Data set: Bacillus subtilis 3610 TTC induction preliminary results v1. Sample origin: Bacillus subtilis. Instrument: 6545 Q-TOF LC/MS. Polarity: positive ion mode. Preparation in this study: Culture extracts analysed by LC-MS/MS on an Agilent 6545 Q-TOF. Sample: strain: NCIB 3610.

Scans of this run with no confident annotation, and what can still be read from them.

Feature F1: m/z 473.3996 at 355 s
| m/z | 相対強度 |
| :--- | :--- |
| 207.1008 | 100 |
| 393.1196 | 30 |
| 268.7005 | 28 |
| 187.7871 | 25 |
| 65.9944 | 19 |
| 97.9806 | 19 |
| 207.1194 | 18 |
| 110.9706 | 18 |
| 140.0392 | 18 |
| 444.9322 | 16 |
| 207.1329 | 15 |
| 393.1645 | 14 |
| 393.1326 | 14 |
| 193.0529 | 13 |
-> Tentatively alpha-TOCHOPHERYL ACETATE, CC(=O)Oc1c(C)c(C)c2c(c1C)CCC(C)(CCCC(C)CCCC(C)CCCC(C)C)O2 or a related isomer (C31H52O3, [M+H]+). Much of the strong signal is not assigned to this ion.

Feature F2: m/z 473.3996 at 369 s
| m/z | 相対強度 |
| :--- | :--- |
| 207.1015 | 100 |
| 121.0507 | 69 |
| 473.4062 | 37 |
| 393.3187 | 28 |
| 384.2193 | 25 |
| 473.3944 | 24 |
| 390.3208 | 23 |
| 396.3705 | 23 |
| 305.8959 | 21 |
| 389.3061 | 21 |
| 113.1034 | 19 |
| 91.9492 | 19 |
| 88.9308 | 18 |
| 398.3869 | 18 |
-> Tentatively alpha-TOCHOPHERYL ACETATE, CC(=O)Oc1c(C)c(C)c2c(c1C)CCC(C)(CCCC(C)CCCC(C)CCCC(C)C)O2 or a related isomer (C31H52O3, [M+H]+). Much of the strong signal is not assigned to this ion.

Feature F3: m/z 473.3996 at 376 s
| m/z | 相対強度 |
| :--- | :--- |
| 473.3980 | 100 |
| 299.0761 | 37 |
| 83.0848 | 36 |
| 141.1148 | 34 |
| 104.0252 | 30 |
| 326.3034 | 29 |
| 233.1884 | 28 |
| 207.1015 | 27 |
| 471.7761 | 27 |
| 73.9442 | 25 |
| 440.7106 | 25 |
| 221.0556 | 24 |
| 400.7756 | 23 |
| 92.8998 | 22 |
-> Composition C31H53O3+; not identified further. A better scan would help confirm this. Much of the strong signal is not assigned to this ion.

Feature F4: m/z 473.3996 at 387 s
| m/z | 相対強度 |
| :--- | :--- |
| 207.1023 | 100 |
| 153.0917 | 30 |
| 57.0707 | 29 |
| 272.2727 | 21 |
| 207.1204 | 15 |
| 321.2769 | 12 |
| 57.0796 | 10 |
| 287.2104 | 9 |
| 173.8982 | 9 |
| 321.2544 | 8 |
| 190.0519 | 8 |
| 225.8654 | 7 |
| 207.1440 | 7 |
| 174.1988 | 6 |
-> Tentatively alpha-TOCHOPHERYL ACETATE, CC(=O)Oc1c(C)c(C)c2c(c1C)CCC(C)(CCCC(C)CCCC(C)CCCC(C)C)O2 or a related isomer (C31H52O3, [M+H]+). Class: Prenol lipids.
Fragment ions: 57.0707: C4H9+; 153.0917: C9H13O2+; 207.1023: C12H15O3+; 321.2769: C21H37O2+
Candidates for C31H52O3 [M+H]+, with the chance of each: alpha-TOCHOPHERYL ACETATE, CC(=O)Oc1c(C)c(C)c2c(c1C)CCC(C)(CCCC(C)CCCC(C)CCCC(C)C)O2: 0.54; something else: 0.46

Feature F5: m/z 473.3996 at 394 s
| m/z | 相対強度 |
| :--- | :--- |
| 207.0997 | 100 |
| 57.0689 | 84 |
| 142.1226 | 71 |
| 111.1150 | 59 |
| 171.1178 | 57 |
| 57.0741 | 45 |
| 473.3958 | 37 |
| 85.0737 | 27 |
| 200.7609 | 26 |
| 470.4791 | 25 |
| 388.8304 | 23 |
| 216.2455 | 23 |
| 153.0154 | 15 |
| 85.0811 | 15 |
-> Composition C31H53O3+; not identified further. Much of the strong signal is not assigned to this ion.

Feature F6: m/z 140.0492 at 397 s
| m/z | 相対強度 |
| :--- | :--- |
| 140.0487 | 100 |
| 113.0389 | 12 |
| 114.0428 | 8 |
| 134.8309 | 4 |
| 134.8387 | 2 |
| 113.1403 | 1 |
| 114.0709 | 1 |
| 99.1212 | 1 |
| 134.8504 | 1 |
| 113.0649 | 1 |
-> Best ion formula, uncertain: C10H6N+.

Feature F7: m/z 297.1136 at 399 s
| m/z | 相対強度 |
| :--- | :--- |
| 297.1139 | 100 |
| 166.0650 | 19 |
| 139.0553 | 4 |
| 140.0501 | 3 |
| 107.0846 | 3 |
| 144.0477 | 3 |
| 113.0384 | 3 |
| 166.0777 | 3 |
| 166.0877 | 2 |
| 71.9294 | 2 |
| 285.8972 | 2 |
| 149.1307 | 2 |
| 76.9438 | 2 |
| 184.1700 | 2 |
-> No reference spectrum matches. No formula scored well.

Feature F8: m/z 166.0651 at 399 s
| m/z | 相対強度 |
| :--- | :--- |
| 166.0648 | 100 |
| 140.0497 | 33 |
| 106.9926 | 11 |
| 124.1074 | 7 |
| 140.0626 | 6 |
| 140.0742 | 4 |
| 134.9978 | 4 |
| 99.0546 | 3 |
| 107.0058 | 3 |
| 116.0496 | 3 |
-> Likely formula C12H7N ([M+H]+, ion C12H8N+). A better scan would help confirm this.
Fragment ions: 116.0496: C8H6N+ (C4H2 lost); 140.0497: C10H6N+ (C2H2 lost); 140.0626: C11H8+•; 166.0648: C12H8N+ (precursor)
Candidates for C12H7N [M+H]+, with the chance of each: 3,4-didehydro-9H-carbazole, c1ccc2[nH]c3ccccc3c2c#1: 0.07; 7,8-didehydro-9H-carbazole, c1ccc2c(c#1)[nH]c1ccccc12: 0.03; benzo[g]indole, C1=Cc2ccc3ccccc3c2N=1: 0.03; something else: 0.87

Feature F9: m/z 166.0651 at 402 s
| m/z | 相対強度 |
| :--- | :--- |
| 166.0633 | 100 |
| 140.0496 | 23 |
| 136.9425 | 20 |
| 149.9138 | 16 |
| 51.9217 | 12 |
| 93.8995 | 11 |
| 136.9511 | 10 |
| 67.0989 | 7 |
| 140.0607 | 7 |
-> Best ion formula, uncertain: C12H8N+. A better scan would help confirm this.

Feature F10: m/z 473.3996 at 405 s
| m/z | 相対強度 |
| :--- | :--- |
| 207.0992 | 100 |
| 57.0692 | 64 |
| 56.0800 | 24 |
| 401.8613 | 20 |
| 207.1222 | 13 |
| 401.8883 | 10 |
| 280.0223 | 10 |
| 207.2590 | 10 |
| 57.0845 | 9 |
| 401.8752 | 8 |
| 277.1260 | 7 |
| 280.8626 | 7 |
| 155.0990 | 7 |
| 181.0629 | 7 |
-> Composition C31H53O3+; not identified further. Much of the strong signal is not assigned to this ion.

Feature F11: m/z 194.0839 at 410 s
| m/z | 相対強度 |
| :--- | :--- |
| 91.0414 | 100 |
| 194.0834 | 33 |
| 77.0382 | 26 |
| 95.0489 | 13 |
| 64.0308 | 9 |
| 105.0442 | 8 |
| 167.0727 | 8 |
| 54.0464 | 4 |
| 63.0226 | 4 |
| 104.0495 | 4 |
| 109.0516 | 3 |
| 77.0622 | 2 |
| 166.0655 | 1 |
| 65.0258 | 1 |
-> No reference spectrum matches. Ranked ion formulas (unconfirmed): C7H16NO3S+ (85% of fragment height).

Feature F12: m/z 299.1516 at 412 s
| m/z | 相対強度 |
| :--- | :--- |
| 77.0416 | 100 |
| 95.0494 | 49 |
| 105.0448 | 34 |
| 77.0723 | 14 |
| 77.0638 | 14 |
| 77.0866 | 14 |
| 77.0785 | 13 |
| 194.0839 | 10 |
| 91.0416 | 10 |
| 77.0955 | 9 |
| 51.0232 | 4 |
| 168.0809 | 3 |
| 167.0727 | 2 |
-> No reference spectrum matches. No formula scored well.

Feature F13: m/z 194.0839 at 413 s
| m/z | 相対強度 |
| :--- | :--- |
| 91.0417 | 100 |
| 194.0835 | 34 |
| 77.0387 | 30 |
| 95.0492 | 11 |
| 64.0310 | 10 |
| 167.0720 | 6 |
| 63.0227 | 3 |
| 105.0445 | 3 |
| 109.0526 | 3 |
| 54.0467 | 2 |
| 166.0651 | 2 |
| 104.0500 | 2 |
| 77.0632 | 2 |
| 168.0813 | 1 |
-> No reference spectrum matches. Ranked ion formulas (unconfirmed): C7H16NO3S+ (79% of fragment height).

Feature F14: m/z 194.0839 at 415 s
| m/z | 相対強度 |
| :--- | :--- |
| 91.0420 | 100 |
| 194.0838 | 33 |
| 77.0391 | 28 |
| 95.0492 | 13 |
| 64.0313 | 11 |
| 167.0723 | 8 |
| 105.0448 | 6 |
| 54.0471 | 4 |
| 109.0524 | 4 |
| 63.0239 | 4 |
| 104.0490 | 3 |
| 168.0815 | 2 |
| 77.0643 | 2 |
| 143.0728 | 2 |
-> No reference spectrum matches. Ranked ion formulas (unconfirmed): C7H16NO3S+ (78% of fragment height).

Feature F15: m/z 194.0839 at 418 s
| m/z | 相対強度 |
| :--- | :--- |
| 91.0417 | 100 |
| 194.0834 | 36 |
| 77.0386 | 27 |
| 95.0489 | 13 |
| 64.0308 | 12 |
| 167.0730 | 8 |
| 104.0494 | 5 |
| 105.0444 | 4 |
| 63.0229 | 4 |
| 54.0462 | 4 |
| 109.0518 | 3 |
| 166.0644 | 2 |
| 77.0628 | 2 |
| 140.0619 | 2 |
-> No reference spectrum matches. Ranked ion formulas (unconfirmed): C7H16NO3S+ (83% of fragment height).

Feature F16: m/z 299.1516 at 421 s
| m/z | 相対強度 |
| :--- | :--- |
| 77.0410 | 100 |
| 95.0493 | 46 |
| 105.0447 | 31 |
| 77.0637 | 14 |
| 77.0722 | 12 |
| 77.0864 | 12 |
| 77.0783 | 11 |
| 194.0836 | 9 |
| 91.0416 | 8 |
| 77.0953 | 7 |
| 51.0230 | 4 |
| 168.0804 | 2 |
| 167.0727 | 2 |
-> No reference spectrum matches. No formula scored well.

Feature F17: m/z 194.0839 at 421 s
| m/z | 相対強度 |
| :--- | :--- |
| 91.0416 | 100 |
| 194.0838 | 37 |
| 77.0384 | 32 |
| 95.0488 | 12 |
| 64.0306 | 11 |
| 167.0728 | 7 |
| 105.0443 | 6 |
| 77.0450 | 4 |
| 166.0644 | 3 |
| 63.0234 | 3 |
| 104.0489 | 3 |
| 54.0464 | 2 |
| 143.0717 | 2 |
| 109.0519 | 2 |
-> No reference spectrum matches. Ranked ion formulas (unconfirmed): C7H16NO3S+ (75% of fragment height).

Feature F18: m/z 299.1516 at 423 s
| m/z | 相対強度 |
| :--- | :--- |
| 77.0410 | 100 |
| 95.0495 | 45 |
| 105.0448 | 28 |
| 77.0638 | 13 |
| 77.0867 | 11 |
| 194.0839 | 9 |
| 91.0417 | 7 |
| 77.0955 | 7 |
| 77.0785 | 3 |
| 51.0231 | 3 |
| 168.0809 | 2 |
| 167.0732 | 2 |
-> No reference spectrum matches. No formula scored well.

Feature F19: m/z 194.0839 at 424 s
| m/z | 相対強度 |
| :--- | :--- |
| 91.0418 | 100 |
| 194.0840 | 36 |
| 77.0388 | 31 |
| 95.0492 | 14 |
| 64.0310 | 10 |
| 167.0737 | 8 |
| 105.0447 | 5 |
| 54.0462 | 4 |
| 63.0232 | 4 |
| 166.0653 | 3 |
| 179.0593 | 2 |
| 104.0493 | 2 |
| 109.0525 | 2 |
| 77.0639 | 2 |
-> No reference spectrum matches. Ranked ion formulas (unconfirmed): C7H16NO3S+ (79% of fragment height).

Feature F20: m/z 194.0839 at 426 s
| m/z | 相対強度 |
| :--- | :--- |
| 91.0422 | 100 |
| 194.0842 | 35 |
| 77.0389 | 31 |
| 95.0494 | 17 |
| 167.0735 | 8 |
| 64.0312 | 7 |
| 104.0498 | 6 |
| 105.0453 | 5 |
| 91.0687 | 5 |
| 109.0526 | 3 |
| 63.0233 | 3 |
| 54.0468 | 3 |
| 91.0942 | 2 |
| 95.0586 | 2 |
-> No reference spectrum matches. Ranked ion formulas (unconfirmed): C7H16NO3S+ (80% of fragment height).

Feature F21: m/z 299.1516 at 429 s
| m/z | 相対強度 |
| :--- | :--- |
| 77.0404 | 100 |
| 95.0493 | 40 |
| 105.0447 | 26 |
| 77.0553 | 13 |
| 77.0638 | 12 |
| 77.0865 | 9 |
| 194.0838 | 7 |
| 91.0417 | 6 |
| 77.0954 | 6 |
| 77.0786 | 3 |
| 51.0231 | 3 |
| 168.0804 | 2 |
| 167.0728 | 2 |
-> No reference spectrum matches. No formula scored well.

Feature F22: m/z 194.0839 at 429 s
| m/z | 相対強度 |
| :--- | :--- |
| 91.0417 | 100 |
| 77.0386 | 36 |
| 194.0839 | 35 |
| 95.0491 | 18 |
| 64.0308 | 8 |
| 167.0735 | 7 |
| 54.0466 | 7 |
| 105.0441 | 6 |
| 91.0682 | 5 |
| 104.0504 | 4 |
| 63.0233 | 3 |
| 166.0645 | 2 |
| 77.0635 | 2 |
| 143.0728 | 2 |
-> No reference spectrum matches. Ranked ion formulas (unconfirmed): C7H16NO3S+ (74% of fragment height).

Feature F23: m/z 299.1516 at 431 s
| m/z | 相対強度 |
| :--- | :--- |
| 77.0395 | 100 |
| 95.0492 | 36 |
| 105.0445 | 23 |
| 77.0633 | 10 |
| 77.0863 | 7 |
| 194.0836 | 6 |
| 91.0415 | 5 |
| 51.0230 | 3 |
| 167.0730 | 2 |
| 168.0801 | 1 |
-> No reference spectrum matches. No formula scored well.

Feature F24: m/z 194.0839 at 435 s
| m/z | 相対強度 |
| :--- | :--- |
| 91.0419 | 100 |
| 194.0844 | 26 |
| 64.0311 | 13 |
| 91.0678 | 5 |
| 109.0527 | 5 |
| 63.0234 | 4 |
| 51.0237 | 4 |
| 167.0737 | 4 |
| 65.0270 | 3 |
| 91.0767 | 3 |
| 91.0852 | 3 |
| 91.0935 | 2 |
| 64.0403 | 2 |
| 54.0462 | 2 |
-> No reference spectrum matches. Ranked ion formulas (unconfirmed): C7H16NO3S+ (73% of fragment height).

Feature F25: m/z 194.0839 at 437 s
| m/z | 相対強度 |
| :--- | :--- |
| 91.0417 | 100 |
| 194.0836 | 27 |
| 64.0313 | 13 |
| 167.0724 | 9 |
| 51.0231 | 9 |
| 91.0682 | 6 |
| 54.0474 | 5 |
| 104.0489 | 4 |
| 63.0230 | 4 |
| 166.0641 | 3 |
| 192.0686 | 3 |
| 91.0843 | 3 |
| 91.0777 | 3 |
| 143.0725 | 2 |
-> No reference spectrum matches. Ranked ion formulas (unconfirmed): C7H16NO3S+ (56% of fragment height).

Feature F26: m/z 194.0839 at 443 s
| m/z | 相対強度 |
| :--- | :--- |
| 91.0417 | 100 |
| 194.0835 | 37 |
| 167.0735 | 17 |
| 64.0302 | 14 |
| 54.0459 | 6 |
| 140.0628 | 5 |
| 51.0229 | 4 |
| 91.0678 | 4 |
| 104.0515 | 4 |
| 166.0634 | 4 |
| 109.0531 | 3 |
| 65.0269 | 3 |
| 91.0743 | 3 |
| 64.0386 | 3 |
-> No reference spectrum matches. Ranked ion formulas (unconfirmed): C7H16NO3S+ (65% of fragment height). Neutral losses: HCN to 167.0735.

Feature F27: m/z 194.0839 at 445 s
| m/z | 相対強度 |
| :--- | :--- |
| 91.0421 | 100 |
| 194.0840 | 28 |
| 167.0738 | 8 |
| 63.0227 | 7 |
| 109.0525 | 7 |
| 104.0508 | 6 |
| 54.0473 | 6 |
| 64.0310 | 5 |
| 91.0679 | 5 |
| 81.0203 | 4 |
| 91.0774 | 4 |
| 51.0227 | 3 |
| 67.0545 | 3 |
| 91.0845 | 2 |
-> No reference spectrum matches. Ranked ion formulas (unconfirmed): C7H16NO3S+ (71% of fragment height).

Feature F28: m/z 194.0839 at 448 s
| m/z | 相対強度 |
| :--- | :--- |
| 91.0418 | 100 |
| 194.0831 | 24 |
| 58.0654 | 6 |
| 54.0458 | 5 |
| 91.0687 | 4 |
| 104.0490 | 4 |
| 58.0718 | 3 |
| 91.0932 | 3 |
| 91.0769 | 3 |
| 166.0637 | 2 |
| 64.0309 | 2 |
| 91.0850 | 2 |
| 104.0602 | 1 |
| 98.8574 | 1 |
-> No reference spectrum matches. Ranked ion formulas (unconfirmed): C7H16NO3S+ (60% of fragment height).

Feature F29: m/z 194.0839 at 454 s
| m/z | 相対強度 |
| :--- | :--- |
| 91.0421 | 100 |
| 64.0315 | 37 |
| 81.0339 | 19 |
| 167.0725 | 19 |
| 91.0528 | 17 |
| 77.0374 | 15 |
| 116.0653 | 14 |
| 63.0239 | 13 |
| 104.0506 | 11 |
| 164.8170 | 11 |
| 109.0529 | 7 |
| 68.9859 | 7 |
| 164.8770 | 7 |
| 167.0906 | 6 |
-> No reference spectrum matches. Ranked ion formulas (unconfirmed): C7H16NO3S+ (49% of fragment height). Neutral losses: HCN to 167.0725.
